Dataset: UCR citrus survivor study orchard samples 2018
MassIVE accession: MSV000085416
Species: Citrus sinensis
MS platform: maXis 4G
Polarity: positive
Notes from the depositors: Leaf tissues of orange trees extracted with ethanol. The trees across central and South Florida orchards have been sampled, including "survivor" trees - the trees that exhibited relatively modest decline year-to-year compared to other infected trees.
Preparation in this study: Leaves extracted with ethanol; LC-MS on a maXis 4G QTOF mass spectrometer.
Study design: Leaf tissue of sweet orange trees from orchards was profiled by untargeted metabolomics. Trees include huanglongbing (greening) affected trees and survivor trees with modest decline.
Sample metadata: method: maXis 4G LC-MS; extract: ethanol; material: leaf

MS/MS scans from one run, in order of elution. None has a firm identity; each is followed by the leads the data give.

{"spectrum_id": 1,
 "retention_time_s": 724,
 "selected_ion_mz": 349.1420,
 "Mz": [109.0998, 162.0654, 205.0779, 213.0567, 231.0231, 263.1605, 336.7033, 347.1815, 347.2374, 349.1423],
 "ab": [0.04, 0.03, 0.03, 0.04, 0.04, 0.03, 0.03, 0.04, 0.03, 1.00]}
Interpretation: Composition C20H22NaO4+; not identified further. Another ion of the same compound would help confirm this.

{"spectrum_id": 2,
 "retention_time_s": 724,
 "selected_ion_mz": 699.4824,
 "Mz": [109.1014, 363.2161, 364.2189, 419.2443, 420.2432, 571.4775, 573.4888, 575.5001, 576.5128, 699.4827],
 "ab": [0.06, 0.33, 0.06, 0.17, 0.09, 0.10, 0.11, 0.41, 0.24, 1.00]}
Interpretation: Best ion formula, uncertain: C40H68NaO8+. This scan alone may not settle the call.
Fragment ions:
109.1014 C8H13+
363.2161 C21H31O5+
419.2443 C24H35O6+
573.4888 C37H65O4+
576.5128 C37H68O4+•
699.4827 precursor

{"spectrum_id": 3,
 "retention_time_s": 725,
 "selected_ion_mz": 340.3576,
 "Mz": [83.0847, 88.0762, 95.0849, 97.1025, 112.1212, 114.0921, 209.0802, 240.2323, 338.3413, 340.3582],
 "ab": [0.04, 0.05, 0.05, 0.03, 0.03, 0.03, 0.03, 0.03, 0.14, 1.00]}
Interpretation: Best ion formula, uncertain: C22H46NO+.

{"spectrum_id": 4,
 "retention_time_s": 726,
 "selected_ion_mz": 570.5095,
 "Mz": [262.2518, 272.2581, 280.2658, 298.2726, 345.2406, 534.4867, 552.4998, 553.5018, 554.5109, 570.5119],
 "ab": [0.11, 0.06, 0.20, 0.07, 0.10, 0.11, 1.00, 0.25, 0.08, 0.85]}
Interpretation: Likely the lipid Cer 34:1;O4 (C34H67NO5, [M+H]+). This scan alone may not settle the call.
Fragment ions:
272.2581 C16H34NO2+
534.4867 C34H64NO3+ loss of 2 H2O
552.4998 C34H66NO4+ loss of H2O
570.5119 precursor

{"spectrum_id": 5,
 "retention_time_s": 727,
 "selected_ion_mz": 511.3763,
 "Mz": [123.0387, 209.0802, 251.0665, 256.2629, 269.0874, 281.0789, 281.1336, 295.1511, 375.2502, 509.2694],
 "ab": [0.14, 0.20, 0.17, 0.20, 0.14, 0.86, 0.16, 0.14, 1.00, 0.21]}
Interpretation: Best ion formula, uncertain: C31H52NaO4+.

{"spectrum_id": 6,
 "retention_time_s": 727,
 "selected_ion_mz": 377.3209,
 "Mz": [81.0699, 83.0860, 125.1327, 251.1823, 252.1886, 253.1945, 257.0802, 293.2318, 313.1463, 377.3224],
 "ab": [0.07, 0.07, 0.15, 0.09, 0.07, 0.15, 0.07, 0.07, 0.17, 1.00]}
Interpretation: Best ion formula, uncertain: C28H41+. This scan alone may not settle the call.

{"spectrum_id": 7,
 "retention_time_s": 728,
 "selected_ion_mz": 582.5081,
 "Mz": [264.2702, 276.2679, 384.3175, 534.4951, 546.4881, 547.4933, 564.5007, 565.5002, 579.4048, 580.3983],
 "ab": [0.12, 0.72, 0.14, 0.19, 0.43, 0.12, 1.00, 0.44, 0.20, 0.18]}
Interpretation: A weak lead: Cer 35:2;O4, C35H67NO5, [M+H]+. This scan alone may not settle the call.
Fragment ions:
276.2679 C19H34N+
546.4881 C35H64NO3+ loss of 2 H2O
564.5007 C35H66NO4+ loss of H2O

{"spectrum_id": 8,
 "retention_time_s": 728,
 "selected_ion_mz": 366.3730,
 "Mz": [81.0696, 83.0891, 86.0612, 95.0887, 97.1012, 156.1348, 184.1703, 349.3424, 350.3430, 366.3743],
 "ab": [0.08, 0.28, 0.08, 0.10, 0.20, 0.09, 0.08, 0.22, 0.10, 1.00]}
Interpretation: Best ion formula, uncertain: C24H48NO+.

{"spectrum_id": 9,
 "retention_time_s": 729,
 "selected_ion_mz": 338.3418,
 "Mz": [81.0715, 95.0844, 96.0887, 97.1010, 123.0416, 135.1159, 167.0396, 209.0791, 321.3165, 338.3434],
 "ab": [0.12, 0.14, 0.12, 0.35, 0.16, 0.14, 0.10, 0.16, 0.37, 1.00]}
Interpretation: Composition C22H44NO+; not identified further.

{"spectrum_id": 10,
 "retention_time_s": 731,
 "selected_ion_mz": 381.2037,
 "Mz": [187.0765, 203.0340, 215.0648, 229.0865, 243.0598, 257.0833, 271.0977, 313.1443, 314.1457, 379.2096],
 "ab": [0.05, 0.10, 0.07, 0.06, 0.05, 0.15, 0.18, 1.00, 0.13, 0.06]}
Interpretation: Best ion formula, uncertain: C22H30NaO4+. This scan alone may not settle the call.

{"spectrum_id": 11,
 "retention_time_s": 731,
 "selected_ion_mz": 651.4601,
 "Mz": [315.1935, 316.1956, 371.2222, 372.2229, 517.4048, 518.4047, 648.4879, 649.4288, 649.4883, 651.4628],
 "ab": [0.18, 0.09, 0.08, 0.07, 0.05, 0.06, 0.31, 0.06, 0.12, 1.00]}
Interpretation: Best ion formula, uncertain: C39H64NaO6+. Another ion of the same compound would help confirm this.

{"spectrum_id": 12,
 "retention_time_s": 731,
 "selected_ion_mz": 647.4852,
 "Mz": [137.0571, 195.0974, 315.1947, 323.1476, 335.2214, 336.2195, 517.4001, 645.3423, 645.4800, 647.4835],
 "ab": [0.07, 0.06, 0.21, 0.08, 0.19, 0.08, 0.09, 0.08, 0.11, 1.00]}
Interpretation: Best ion formula, uncertain: C37H68NaO7+. This scan alone may not settle the call.

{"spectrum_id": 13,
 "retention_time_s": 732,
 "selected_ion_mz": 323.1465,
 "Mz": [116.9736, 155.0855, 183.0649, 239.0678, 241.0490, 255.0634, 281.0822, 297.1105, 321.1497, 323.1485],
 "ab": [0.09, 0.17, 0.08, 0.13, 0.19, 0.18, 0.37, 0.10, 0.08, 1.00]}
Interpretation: Fragments with one fitting formula: 155.0855 C12H11+. Formula: undetermined. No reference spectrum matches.

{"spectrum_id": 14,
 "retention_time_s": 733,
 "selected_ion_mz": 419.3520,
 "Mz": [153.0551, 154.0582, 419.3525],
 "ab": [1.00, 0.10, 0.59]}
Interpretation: Composition C27H47O3+; not identified further. This scan alone may not settle the call.
Fragment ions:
153.0551 C8H9O3+
419.3525 precursor

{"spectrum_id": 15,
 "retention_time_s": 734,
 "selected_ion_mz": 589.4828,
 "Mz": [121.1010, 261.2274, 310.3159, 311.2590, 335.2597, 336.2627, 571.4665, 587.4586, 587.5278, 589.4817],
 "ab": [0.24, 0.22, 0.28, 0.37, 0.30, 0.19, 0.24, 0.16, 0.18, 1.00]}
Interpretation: Best ion formula, uncertain: C37H65O5+.
